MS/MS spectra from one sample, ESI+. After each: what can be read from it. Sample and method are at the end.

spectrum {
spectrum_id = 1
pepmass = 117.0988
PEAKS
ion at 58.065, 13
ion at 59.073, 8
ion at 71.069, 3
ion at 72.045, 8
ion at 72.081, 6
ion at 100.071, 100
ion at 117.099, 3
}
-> Mass differences fit NH3 to 100.071. Observed at 0.7 min.

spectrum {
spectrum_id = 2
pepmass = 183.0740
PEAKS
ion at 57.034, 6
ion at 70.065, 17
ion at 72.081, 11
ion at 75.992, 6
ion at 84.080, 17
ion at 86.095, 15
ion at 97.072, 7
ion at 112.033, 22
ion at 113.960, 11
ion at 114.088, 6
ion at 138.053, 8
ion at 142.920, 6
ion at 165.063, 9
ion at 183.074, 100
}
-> Mass differences fit H2O to 165.063, CH3NO to 138.053. Ion formula probably C6H12N2NaO3+. Estimated probability 0.60. Observed at 0.7 min.

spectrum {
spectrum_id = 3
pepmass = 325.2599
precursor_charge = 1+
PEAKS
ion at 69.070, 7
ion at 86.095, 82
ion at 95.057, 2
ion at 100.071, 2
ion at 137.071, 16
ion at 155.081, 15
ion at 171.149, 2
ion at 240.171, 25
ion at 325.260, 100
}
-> Ion formula probably C17H33N4O2+. Estimated probability 0.51. Observed at 0.7 min.

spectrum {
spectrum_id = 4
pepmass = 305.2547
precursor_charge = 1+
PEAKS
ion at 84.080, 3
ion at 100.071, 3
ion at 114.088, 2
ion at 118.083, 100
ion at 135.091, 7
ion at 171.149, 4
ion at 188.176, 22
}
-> Ion formula C14H33N4O3+; adduct and structure open. This ion alone may not settle the call. Some main peaks are unassigned, so the spectrum may be mixed. Observed at 0.7 min.

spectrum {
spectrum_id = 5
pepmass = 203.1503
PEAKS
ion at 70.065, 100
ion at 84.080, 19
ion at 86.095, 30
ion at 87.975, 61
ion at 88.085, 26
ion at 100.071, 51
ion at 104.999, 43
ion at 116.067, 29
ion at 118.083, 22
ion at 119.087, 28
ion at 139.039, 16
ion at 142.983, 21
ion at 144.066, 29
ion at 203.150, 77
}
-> C8H19N4O2+; most likely C8H18N4O2 as [M+H]+. No structure assigned. Observed at 0.7 min.

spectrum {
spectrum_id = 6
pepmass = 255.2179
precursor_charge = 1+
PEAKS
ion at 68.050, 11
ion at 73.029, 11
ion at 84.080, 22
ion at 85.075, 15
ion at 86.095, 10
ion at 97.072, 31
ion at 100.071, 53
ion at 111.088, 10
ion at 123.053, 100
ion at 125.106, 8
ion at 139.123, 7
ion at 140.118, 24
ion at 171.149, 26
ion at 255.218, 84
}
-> Low-mass fragments fit 68.050 C4H6N+. Observed at 0.8 min.

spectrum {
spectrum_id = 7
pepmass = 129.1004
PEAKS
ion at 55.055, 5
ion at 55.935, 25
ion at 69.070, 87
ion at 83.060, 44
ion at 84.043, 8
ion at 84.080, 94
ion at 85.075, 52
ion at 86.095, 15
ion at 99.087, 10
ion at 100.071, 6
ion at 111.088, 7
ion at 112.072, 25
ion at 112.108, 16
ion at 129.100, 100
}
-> Mass differences fit HNCO to 86.095, CH3NO to 84.080. Low-mass fragments fit 83.060 C4H7N2+. Observed at 0.8 min.

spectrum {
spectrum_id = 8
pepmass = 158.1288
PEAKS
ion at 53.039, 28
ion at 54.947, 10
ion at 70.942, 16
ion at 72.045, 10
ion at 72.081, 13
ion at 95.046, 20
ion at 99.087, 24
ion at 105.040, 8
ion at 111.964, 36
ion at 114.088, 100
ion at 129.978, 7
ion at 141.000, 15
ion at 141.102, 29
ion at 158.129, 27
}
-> Mass differences fit NH3 to 141.102. C7H16N3O+; most likely C7H15N3O as [M+H]+. No structure assigned. Some main peaks are unassigned, so the spectrum may be mixed. Observed at 0.8 min.

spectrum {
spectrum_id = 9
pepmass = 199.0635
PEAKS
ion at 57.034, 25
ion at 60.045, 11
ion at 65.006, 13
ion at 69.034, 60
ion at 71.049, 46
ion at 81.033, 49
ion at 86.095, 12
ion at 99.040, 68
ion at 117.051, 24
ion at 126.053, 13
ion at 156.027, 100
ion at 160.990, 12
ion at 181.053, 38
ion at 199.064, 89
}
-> Mass differences fit H2O to 181.053. Low-mass fragments fit 81.033 C5H5O+, 71.049 C4H7O+, 69.034 C4H5O+. Observed at 0.8 min.

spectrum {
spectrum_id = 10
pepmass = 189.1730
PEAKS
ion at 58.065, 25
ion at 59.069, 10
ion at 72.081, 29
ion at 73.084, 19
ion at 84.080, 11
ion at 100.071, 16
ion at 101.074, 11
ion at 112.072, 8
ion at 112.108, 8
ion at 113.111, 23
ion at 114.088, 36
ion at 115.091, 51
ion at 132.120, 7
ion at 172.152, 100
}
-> Low-mass fragments fit 72.081 C4H10N+. Observed at 0.8 min.

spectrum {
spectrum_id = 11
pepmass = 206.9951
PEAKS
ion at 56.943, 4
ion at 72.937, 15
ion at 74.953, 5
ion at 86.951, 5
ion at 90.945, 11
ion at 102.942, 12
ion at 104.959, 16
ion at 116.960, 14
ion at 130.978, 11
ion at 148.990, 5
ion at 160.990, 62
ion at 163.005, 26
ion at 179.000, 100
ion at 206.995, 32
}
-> Probably not a sample metabolite as such: iron adduct ion, FeC5H11O5+. Estimated probability 0.88. Observed at 0.9 min.

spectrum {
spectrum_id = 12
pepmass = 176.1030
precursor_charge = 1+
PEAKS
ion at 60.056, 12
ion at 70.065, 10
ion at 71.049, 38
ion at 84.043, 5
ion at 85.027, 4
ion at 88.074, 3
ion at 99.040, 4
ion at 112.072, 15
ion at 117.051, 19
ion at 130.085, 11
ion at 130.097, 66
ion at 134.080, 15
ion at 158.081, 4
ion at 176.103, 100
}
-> Mass differences fit CH2O2 to 130.097. [M+H]+ of C6H13N3O3; best candidate, uncertain: 5-Guanidino-2-hydroxypentanoic acid, N=C(N)NCCCC(O)C(=O)O. Estimated probability 0.59. Observed at 0.9 min.
Possible structures for C6H13N3O3 [M+H]+ (probability): 0.59 5-Guanidino-2-hydroxypentanoic acid, N=C(N)NCCCC(O)C(=O)O; 0.41 something else

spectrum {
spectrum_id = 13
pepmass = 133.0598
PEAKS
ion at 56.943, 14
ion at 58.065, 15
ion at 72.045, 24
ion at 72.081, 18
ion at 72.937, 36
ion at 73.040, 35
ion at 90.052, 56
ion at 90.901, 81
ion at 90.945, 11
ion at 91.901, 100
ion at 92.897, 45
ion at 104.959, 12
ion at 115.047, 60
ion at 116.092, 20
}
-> Low-mass fragments fit 73.040 C2H5N2O+, 72.045 C3H6NO+. Observed at 0.9 min.

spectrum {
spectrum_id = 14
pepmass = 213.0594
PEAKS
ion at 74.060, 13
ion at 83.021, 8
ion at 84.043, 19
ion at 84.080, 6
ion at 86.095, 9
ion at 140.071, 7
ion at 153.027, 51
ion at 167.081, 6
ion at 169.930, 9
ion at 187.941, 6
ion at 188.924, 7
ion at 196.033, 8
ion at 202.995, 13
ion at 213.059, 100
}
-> Mass differences fit NH3 to 196.033. Observed at 0.9 min.

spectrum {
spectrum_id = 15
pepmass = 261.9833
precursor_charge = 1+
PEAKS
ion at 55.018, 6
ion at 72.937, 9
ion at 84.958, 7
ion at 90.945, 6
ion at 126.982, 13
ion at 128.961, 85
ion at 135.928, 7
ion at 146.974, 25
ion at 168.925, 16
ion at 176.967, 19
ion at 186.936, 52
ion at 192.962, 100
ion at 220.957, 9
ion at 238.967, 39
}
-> Reads as inorganic or metal-containing ion. Estimated probability 0.65. Observed at 0.9 min.

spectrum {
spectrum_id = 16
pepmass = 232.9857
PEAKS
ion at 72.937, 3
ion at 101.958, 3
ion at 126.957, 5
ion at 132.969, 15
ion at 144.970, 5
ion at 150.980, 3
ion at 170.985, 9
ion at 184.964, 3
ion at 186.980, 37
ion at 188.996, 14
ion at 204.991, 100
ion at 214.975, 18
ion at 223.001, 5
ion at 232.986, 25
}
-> Reads as inorganic or metal-containing ion. Estimated probability 0.80. Observed at 0.9 min.

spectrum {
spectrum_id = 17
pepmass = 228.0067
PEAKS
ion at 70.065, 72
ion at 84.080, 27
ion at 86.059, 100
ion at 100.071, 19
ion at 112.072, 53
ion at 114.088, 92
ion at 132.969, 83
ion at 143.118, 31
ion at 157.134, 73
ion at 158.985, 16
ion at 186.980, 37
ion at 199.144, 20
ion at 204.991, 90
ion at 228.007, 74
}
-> Not annotated. Observed at 0.9 min.

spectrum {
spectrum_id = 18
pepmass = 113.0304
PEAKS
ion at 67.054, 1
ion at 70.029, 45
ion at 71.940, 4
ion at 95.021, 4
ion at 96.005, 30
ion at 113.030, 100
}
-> Mass differences fit NH3 to 96.005. Observed at 0.9 min.

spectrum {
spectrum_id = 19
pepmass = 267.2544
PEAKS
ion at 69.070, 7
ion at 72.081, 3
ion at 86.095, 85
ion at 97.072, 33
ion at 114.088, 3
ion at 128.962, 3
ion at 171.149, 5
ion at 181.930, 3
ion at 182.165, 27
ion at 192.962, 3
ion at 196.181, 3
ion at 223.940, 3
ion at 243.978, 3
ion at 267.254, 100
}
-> No confident match or formula. Observed at 0.9 min.

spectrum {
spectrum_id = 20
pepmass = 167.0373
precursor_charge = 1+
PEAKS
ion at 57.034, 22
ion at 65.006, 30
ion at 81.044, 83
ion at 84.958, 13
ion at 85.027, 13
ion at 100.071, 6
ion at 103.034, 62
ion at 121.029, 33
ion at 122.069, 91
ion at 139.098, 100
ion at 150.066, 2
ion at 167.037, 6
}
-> Ion formula C5H11O4S+; adduct and structure open. A better scan would help confirm this. Some main peaks are unassigned, so the spectrum may be mixed. Observed at 1.0 min.

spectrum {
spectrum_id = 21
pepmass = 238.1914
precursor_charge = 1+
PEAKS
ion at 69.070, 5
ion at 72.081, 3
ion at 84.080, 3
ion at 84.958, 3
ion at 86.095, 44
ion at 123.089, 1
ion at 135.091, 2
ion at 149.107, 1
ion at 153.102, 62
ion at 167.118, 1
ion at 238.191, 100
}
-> C13H24N3O+; most likely C13H23N3O as [M+H]+. No structure assigned. Estimated probability 0.80. Observed at 1.0 min.

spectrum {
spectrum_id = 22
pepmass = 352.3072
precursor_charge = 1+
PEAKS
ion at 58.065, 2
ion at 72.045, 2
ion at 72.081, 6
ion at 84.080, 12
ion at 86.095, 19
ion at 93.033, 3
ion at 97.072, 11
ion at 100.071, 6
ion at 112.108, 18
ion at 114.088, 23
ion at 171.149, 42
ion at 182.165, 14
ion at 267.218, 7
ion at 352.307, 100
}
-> Low-mass fragments fit 93.033 C6H5O+, 72.081 C4H10N+, 72.045 C3H6NO+. Observed at 1.0 min.

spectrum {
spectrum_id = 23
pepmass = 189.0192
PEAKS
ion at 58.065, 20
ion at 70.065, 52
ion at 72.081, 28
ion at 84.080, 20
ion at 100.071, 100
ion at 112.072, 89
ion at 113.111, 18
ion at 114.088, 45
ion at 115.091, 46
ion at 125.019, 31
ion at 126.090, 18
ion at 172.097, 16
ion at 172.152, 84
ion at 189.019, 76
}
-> No annotation. Observed at 1.0 min.

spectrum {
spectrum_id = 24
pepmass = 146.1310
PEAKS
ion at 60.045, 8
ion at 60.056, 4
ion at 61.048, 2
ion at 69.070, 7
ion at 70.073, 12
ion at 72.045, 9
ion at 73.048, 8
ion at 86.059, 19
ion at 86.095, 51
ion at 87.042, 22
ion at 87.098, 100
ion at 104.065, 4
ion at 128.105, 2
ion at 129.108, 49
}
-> Unassigned. Observed at 1.0 min.

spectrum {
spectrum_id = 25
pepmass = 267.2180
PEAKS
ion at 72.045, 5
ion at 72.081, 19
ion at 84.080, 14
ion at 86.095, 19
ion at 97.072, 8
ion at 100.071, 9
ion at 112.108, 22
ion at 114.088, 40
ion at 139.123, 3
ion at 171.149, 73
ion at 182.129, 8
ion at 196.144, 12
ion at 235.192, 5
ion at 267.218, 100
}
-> Low-mass fragments fit 72.081 C4H10N+, 72.045 C3H6NO+. Observed at 1.0 min.

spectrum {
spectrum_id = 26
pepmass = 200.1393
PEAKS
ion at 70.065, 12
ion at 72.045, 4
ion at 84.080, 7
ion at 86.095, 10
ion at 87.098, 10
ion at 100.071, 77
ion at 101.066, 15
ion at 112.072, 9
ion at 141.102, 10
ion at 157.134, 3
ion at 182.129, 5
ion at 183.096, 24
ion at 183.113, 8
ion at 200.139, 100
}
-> Mass differences fit NH3 to 183.113. Ion formula probably C9H18N3O2+. A better scan would help confirm this. Observed at 1.0 min.

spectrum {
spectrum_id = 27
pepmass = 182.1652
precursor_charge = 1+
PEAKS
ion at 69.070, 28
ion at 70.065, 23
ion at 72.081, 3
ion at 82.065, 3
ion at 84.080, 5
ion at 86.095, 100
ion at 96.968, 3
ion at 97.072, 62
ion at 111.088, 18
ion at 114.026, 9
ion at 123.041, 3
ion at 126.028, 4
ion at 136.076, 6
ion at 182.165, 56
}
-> Ion formula probably C10H20N3+. Estimated probability 0.58. Observed at 1.0 min.

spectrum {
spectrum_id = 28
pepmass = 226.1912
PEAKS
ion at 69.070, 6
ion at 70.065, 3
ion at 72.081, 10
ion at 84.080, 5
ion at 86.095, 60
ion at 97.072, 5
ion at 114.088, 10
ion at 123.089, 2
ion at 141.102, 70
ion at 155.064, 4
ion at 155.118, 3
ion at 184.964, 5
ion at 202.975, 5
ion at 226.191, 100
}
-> Ion formula probably C12H24N3O+. This ion alone may not settle the call. Estimated probability 0.63. Observed at 1.0 min.

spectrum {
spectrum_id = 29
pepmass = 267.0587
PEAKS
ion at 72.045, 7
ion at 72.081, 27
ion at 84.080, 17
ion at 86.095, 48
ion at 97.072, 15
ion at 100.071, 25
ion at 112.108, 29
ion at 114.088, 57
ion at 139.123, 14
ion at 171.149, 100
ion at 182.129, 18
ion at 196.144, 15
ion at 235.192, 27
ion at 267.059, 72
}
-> Low-mass fragments fit 72.081 C4H10N+, 72.045 C3H6NO+. Observed at 1.0 min.

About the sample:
Source: Caenorhabditis elegans
Acquired on: Q Exactive HF
Run details: genotype: cest-33 mutant; method: positive ion mode; material: spent medium (exo-metabolome)
Data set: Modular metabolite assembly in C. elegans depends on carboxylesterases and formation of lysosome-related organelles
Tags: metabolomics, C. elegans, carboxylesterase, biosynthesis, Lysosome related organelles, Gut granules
